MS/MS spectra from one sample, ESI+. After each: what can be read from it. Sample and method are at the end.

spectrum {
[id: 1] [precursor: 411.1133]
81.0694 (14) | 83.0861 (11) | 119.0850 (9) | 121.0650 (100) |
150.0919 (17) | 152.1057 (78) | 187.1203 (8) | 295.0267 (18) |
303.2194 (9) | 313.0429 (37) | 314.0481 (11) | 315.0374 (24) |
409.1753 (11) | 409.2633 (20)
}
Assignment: The ion is C21H25Cl2O4+. This scan alone may not settle the call. RT = 9.1 min

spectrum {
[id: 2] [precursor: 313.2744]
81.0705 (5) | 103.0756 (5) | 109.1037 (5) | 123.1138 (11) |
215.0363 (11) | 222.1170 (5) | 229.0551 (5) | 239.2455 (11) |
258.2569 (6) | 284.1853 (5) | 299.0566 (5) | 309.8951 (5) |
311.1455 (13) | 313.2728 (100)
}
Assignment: Ion formula probably C19H37O3+. RT = 9.2 min

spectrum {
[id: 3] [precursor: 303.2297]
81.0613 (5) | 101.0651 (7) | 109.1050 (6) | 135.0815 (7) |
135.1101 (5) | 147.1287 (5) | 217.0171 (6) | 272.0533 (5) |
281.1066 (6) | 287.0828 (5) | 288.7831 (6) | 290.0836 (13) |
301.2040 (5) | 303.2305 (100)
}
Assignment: The ion is C18H32NaO2+. This ion alone may not settle the call. RT = 9.5 min

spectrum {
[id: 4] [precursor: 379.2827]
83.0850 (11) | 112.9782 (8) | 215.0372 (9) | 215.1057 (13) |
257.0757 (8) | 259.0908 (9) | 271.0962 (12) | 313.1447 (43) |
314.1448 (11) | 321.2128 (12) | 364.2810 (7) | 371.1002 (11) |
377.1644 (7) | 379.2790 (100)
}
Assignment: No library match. No formula scored well. Fragments with one fitting formula: 83.0850 C6H11+. RT = 9.5 min

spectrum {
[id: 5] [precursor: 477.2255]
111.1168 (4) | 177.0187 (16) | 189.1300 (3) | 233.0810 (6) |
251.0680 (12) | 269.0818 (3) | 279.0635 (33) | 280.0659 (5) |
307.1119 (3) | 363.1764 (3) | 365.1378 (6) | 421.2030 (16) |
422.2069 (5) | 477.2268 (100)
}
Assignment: Ion formula probably C27H34NaO6+. This scan alone may not settle the call. RT = 9.3 min.
Possible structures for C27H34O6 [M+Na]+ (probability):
CC(C)C(=O)OCC(C)(C)C(OC(=O)c1ccccc1C(=O)OCc1ccccc1)C(C)C: 0.27
CCC(OC(=O)C(C)C)C(C)C(C)(C)OC(=O)c1ccccc1C(=O)OCc1ccccc1: 0.03
CC(COC(=O)C(C)C)CC(C)(C)COC(=O)c1ccccc1C(=O)OCc1ccccc1: 0.03
something else: 0.67
Annotated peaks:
111.1168: C8H15+
177.0187: C9H5O4+
233.0810: C13H13O4+
251.0680: C14H12NaO3+
269.0818: C16H13O4+
279.0635: C15H12NaO4+
363.1764: C18H28NaO6+
421.2030: C26H29O5+ (CH5NaO lost)
477.2268: C27H34NaO6+ precursor

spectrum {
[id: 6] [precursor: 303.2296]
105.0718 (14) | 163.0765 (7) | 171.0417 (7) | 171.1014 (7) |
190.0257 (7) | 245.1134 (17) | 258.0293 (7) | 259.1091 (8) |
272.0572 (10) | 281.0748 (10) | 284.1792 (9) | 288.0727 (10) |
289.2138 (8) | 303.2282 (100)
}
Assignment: The ion is C18H32NaO2+. This ion alone may not settle the call. RT = 9.4 min

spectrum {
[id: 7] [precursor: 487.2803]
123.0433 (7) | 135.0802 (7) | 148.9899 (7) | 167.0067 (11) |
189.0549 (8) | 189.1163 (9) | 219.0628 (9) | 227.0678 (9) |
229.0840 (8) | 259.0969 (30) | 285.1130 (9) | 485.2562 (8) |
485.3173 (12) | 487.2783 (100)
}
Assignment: Ion formula probably C23H45NaO7P+. This scan alone may not settle the call. RT = 9.1 min

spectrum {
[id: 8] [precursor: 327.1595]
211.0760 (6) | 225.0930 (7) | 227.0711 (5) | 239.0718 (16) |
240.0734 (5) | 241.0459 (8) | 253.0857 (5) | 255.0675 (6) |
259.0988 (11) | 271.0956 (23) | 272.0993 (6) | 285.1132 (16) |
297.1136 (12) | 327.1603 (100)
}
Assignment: The ion is C20H23O4+. This scan alone may not settle the call. RT = 9.3 min

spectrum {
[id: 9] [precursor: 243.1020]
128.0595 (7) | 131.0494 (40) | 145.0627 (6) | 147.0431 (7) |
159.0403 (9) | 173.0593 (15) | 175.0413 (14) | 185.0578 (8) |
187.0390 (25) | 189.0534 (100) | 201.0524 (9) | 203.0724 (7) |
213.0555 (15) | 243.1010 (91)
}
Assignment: The ion is C15H15O3+. This scan alone may not settle the call. RT = 9.3 min

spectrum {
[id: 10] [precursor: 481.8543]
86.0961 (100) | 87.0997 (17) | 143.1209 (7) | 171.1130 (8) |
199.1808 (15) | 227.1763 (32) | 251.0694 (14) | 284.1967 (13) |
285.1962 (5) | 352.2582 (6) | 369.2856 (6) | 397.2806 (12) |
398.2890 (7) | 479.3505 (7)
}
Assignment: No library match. No formula scored well. Fragments with one fitting formula: 171.1130 C8H15N2O2+, 86.0961 C5H12N+. Often a marker: 86.0961 (leucine or isoleucine immonium); isomers are possible. RT = 9.4 min

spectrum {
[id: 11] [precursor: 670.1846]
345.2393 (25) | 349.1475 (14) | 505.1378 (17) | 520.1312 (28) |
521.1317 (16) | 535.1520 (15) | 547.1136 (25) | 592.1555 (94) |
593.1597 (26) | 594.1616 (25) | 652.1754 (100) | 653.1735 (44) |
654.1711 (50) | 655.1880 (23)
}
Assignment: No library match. No formula scored well. Neutral losses: H2O to 652.1754. RT = 9.4 min

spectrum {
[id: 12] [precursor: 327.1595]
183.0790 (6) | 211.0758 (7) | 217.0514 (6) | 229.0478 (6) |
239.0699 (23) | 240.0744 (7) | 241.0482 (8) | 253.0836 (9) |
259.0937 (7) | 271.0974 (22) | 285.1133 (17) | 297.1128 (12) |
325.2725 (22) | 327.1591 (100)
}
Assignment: The ion is C20H23O4+. This scan alone may not settle the call. RT = 9.5 min

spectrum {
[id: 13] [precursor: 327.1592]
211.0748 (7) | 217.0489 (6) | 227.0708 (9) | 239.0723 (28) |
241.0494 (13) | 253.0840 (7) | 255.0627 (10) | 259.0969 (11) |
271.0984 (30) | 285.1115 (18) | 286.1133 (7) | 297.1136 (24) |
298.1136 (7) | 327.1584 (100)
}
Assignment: Ion C20H23O4+, likely [M+H]+ of C20H22O4; structure open. RT = 9.3 min

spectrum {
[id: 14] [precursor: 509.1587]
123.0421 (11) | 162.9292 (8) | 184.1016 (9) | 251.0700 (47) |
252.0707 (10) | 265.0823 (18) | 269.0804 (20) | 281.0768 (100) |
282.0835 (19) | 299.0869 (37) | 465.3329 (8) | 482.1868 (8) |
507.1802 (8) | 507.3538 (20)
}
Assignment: Ion formula probably C29H26NaO7+. This scan alone may not settle the call. RT = 9.2 min

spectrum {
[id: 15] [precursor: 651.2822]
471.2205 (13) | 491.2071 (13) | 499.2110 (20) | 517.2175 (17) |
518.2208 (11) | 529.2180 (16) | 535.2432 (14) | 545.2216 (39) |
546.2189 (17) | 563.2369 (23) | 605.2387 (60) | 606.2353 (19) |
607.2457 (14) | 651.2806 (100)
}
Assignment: Ion formula probably C37H39N4O7+. RT = 9.2 min.
Annotated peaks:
471.2205: C33H29NO2+•
518.2208: C36H28N3O+
535.2432: C30H35N2O7+
545.2216: C35H31NO5+•
605.2387: C35H33N4O6+ (C2H6O lost)
606.2353: C36H34N2O7+•
651.2806: C37H39N4O7+ precursor

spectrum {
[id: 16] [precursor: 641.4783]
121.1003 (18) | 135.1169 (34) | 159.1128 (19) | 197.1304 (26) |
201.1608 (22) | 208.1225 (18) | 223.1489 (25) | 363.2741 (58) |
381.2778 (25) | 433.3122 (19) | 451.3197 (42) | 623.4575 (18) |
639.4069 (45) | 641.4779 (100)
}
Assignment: The ion is C40H65O6+. Some main peaks are unassigned, so the spectrum may be mixed. RT = 9.5 min

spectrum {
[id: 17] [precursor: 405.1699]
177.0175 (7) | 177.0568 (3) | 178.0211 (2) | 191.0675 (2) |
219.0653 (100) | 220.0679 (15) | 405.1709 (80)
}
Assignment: Ion formula probably C25H25O5+. This scan alone may not settle the call. RT = 9.2 min.
Annotated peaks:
177.0175: C9H5O4+
219.0653: C12H11O4+
405.1709: C25H25O5+ precursor

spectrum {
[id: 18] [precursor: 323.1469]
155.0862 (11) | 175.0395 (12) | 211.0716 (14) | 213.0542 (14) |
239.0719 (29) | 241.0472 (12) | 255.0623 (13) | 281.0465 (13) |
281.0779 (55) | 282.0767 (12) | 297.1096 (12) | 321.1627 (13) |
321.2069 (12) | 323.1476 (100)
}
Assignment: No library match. No formula scored well. Fragments with one fitting formula: 155.0862 C12H11+. RT = 9.2 min

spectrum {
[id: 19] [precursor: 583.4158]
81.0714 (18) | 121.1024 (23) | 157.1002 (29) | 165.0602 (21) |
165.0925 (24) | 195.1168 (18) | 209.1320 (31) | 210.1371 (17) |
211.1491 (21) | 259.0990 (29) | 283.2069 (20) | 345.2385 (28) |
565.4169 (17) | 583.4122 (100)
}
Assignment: Ion formula probably C40H55O3+. This scan alone may not settle the call. RT = 9.5 min

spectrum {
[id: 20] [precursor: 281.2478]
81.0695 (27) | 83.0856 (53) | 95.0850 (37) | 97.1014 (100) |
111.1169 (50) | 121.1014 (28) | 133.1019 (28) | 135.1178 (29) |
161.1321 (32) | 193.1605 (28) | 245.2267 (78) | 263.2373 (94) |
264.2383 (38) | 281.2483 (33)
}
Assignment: Ion C18H33O2+, likely [M+H]+ of C18H32O2; structure open. Likely class: Fatty Acyls. RT = 9.5 min.
Annotated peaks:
81.0695: C6H9+
83.0856: C6H11+
95.0850: C7H11+
97.1014: C7H13+
111.1169: C8H15+
121.1014: C9H13+
133.1019: C10H13+
135.1178: C10H15+
245.2267: C18H29+ (2 H2O lost)
263.2373: C18H31O+ (H2O lost)
281.2483: C18H33O2+ precursor

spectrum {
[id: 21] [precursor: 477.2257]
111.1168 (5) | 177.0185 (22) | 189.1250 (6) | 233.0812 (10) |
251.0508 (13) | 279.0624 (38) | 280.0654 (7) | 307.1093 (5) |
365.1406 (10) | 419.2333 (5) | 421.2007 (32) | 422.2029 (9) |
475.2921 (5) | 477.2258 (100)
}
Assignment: Ion formula probably C27H34NaO6+. This scan alone may not settle the call. RT = 9.3 min.
Possible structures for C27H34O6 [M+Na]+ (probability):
CC(C)C(=O)OCC(C)(C)C(OC(=O)c1ccccc1C(=O)OCc1ccccc1)C(C)C: 0.27
CCC(OC(=O)C(C)C)C(C)C(C)(C)OC(=O)c1ccccc1C(=O)OCc1ccccc1: 0.03
CC(COC(=O)C(C)C)CC(C)(C)COC(=O)c1ccccc1C(=O)OCc1ccccc1: 0.03
something else: 0.67
Annotated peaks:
111.1168: C8H15+
177.0185: C9H5O4+
189.1250: C11H18NaO+
233.0812: C13H13O4+
279.0624: C15H12NaO4+
477.2258: C27H34NaO6+ precursor

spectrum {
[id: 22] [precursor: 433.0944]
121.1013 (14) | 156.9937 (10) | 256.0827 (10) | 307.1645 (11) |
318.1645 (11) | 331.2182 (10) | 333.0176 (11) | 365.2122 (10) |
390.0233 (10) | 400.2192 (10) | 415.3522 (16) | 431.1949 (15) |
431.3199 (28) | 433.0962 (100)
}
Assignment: Ion formula probably C21H24Cl2NaO4+. This scan alone may not settle the call. RT = 9.1 min

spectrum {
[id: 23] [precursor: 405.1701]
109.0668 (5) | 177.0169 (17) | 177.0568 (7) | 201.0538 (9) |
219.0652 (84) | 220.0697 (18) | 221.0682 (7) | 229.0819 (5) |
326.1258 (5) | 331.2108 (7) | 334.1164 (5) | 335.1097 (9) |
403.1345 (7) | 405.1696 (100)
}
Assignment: Ion formula probably C25H25O5+. RT = 9.2 min.
Annotated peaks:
201.0538: C12H9O3+
219.0652: C12H11O4+
405.1696: C25H25O5+ precursor

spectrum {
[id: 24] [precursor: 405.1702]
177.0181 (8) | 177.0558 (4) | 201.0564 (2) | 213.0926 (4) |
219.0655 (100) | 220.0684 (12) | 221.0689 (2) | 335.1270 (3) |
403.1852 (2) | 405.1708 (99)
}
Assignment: Ion formula probably C25H25O5+. This scan alone may not settle the call. RT = 9.2 min.
Annotated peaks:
177.0181: C9H5O4+
219.0655: C12H11O4+
405.1708: C25H25O5+ precursor

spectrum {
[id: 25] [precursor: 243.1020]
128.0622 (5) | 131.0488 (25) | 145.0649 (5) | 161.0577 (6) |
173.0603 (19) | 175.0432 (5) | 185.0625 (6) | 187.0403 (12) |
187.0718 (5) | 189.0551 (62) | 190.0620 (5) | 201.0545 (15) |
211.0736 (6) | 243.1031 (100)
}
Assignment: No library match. Ranked ion formulas (unconfirmed): C15H15O3+ 0.91. If C15H15O3+: main product ions: 201.0545 C12H9O3+, 189.0551 C11H9O3+, 173.0603 C11H9O2+, 145.0649 C10H9O+, 131.0488 C9H7O+. Neutral losses: C3H6 to 201.0545, C4H8 to 187.0403. RT = 9.3 min

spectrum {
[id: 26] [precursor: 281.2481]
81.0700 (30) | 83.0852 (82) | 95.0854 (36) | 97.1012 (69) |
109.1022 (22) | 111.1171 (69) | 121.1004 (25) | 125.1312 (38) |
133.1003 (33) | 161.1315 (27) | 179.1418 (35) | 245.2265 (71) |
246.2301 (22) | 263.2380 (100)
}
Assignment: Ion C18H33O2+, likely [M+H]+ of C18H32O2; structure open. Likely class: Fatty Acyls. RT = 9.4 min.
Annotated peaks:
81.0700: C6H9+
83.0852: C6H11+
95.0854: C7H11+
97.1012: C7H13+
111.1171: C8H15+
121.1004: C9H13+
133.1003: C10H13+
245.2265: C18H29+ (2 H2O lost)
263.2380: C18H31O+ (H2O lost)

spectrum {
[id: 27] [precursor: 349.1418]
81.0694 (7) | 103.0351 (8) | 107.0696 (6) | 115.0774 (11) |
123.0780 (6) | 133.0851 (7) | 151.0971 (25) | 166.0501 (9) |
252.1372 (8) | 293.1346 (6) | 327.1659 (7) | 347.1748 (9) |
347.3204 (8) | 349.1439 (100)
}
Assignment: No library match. No formula scored well. Fragments with one fitting formula: 107.0696 C4H11O3+, 81.0694 C6H9+. RT = 9.5 min

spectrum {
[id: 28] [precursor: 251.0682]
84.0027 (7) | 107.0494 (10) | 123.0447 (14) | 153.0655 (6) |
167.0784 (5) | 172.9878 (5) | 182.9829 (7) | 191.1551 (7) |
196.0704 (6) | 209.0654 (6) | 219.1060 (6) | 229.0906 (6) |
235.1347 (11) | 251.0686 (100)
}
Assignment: The ion is C14H12NaO3+. This ion alone may not settle the call. RT = 9.1 min

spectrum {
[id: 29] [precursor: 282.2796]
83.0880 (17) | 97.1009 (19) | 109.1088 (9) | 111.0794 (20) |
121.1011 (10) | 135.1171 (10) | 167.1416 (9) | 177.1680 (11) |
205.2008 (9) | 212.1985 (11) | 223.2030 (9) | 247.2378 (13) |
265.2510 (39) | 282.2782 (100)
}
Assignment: The ion is C18H36NO+. RT = 9.3 min

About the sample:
Source: Citrus sinensis
MS platform: maXis 4G
Preparation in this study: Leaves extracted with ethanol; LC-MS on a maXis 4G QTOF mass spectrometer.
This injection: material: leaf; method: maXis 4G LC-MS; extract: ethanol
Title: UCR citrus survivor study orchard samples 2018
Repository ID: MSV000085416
